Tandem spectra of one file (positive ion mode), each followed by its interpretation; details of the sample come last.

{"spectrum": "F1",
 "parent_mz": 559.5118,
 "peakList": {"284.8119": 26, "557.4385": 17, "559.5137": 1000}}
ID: Composition C34H68N2NaO2+; not identified further. Another ion of the same compound would help confirm this. Observed at 584 s.

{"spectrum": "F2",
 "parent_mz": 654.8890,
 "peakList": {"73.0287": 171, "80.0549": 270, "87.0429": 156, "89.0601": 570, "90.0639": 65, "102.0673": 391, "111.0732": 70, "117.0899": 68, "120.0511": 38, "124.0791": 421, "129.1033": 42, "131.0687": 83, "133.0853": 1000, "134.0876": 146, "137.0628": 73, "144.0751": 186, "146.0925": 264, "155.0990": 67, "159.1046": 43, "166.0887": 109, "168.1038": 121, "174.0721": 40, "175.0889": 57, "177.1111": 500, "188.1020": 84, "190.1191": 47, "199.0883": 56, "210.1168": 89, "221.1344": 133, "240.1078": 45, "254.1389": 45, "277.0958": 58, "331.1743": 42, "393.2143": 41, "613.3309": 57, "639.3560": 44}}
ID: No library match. No confident formula. Small ions: 133.0853 C6H13O3+, 73.0287 C3H5O2+. Often a marker: 133.0853 (polyethylene glycol unit); isomers are possible. Observed at 310 s.

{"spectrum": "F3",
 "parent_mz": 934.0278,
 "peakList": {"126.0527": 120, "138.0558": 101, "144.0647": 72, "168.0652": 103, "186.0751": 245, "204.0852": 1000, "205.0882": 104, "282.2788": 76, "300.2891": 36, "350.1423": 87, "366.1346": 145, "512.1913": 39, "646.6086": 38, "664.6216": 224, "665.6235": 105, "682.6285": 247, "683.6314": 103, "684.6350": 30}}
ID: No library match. No confident formula. Small ions: 168.0652 C8H10NO3+, 144.0647 C6H10NO3+. Observed at 523 s.

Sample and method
Source: Homo sapiens
Mass spectrometer: impact
Study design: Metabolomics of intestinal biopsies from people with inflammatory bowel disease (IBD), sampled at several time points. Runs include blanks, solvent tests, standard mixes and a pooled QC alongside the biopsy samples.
Clinical group: inflammatory bowel disease
Material: intestinal biopsy
Tags: IBD, Biopsy, GNPS, metabolomics
Accession: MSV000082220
